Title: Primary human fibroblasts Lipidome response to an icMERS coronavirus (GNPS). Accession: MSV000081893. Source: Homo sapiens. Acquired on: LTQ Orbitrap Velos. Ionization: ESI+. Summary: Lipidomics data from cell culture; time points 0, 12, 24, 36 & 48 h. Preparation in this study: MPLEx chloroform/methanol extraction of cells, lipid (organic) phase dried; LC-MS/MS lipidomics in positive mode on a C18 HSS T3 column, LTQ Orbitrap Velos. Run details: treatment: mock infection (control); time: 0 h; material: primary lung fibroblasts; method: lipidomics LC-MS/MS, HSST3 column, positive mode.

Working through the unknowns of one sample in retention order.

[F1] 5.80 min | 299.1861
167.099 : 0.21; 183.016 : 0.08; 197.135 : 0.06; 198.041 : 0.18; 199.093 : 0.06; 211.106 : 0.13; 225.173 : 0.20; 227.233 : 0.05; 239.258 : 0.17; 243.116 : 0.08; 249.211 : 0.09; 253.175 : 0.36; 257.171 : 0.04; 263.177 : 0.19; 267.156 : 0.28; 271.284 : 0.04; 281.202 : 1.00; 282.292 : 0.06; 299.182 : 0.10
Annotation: Tentative composition C16H27O5+. This scan alone may not settle the call. Much of the strong signal is not assigned to this ion.

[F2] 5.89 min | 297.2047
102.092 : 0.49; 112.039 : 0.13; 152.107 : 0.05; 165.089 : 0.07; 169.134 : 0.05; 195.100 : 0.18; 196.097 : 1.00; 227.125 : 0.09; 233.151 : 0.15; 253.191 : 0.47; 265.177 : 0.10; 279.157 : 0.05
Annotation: Precursor loses CH4O to 265.177.

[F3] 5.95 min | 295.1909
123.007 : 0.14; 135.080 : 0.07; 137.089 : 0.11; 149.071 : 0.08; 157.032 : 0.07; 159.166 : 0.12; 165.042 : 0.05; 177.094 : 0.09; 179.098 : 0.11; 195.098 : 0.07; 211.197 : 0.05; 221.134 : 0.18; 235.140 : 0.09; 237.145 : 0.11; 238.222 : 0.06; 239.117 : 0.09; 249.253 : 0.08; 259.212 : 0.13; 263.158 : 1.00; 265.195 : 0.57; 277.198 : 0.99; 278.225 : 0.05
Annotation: Tentative composition C17H27O4+. Much of the strong signal is not assigned to this ion.

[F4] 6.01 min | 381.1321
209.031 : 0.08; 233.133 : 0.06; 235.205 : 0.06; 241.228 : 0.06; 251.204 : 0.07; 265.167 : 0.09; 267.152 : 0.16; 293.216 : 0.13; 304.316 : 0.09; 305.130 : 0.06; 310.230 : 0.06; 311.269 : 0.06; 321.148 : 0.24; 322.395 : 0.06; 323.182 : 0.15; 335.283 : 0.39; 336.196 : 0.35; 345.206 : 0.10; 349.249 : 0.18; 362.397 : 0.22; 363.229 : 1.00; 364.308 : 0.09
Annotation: Tentative composition C20H22NaO6+. This scan alone may not settle the call.

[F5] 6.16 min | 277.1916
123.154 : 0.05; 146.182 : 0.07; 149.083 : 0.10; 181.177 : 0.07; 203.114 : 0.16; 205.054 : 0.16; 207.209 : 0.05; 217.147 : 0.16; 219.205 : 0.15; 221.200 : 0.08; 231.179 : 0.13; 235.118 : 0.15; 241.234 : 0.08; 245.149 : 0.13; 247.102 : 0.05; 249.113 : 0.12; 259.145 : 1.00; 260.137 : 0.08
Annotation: Tentative composition C16H25N2O2+. This scan alone may not settle the call. Much of the strong signal is not assigned to this ion.

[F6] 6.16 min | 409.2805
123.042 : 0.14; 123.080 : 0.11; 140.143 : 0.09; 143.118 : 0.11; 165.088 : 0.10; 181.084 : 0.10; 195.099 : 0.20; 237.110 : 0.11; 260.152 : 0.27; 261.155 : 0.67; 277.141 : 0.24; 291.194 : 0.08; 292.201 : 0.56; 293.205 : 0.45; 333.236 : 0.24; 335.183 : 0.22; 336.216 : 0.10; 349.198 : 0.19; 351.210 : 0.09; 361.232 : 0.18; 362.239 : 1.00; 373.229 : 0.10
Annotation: Small ions: 140.143 C9H18N+.

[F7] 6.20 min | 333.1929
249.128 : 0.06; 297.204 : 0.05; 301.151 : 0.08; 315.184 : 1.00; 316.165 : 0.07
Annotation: Precursor loses H2O to 315.184. Likely formula C17H24N4O3 ([M+H]+, ion C17H25N4O3+). This scan alone may not settle the call.
Structure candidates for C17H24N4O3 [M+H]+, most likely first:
  12% CN(C)c1cc2c(cc1NC(=O)C(C)(C)C)n(C)c(=O)c(=O)n2C
  6% CC(C)c1cnc2c(c1NC(=O)C(C)(C)C)c(=O)n(C)c(=O)n2C
  5% CCCc1cnc2c(c1NC(=O)C(C)(C)C)c(=O)n(C)c(=O)n2C
  77% none of these

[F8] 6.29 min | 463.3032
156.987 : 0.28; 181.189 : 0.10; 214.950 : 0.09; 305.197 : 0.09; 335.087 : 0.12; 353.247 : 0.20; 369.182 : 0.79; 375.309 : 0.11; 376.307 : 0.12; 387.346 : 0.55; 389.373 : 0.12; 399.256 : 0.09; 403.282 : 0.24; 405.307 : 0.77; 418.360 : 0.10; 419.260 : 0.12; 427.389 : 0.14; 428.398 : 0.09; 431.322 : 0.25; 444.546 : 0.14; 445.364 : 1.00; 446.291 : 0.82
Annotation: Precursor loses C2H4O2 to 403.282.

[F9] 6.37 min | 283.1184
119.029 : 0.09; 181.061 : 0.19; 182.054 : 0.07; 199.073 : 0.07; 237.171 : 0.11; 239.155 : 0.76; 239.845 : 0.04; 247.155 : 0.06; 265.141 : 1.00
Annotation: Tentative composition C14H19O6+. This scan alone may not settle the call. Much of the strong signal is not assigned to this ion.

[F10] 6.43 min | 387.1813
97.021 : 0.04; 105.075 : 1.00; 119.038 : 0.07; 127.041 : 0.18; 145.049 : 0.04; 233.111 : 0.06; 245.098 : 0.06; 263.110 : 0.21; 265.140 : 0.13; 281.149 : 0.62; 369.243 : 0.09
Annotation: Tentative composition C22H27O6+. This scan alone may not settle the call. Much of the strong signal is not assigned to this ion.

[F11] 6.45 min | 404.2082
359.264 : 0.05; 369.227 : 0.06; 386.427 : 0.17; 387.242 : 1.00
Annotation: Ion formula C22H30NO6+; adduct and structure open. This scan alone may not settle the call. Much of the strong signal is not assigned to this ion.

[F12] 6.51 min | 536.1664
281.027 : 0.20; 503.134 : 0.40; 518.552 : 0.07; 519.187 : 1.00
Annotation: Reads as siloxane background ion. This scan alone may not settle the call.

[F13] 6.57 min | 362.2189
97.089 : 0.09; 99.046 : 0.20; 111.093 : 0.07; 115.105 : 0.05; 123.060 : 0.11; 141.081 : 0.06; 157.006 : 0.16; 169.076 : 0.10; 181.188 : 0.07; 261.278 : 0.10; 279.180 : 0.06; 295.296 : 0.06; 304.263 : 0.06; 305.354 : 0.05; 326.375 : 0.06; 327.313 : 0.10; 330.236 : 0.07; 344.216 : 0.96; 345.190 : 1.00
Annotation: Tentative composition C18H28N5O3+.

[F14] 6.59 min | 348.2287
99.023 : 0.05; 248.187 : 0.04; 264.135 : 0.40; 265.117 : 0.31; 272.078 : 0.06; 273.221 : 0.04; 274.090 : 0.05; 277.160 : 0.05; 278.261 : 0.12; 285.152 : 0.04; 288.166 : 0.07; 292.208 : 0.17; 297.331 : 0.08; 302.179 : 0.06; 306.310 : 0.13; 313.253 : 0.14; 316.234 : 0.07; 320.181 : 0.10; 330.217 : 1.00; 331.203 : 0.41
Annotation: Precursor loses NH3 to 331.203, H2O to 330.217. Tentative composition C19H30N3O3+.

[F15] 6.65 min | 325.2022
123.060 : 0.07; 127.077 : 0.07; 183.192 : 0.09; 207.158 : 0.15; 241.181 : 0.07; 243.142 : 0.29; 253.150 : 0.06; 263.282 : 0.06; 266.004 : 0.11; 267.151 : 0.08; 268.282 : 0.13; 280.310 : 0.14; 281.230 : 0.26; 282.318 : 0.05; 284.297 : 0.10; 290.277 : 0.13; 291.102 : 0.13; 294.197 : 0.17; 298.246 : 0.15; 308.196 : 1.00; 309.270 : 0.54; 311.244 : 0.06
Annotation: Tentative composition C18H29O5+. This scan alone may not settle the call. Much of the strong signal is not assigned to this ion.

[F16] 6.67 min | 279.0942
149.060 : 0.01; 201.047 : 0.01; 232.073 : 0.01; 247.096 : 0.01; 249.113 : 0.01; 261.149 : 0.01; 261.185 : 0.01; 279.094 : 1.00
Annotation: Precursor loses C6H6 to 201.047. Tentative composition C18H16OP+. This scan alone may not settle the call.

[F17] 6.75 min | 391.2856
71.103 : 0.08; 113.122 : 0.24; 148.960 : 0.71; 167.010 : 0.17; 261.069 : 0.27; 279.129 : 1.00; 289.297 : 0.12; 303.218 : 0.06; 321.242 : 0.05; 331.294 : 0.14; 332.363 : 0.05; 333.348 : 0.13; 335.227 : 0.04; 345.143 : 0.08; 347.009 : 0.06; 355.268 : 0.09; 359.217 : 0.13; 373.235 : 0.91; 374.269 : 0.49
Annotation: Tentative composition C24H39O4+. This scan alone may not settle the call. Much of the strong signal is not assigned to this ion.

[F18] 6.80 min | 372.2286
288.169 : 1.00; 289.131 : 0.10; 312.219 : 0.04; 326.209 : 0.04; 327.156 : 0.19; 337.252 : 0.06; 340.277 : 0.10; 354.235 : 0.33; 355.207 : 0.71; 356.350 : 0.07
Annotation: Tentative composition C21H30N3O3+.

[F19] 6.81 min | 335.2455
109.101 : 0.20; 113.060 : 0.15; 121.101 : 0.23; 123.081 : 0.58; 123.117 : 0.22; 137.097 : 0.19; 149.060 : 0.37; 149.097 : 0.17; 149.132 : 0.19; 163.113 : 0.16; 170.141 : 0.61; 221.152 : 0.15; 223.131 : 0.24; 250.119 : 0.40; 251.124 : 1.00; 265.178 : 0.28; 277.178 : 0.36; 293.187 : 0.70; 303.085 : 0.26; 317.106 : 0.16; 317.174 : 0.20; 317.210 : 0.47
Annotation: Small ions: 123.117 C9H15+, 121.101 C9H13+, 109.101 C8H13+.

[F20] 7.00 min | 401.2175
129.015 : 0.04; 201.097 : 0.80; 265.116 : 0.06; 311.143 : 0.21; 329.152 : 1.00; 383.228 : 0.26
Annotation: Ion formula C20H33O8+; adduct and structure open. This scan alone may not settle the call. Much of the strong signal is not assigned to this ion.

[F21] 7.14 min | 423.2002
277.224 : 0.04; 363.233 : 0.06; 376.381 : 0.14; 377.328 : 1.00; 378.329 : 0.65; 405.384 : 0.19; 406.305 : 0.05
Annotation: Ion formula C20H32NaO8+; adduct and structure open. Another ion of the same compound would help confirm this. Much of the strong signal is not assigned to this ion.

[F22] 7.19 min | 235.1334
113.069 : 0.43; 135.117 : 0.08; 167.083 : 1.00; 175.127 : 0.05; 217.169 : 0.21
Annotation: Ion formula C14H19O3+; adduct and structure open. This scan alone may not settle the call. Much of the strong signal is not assigned to this ion.
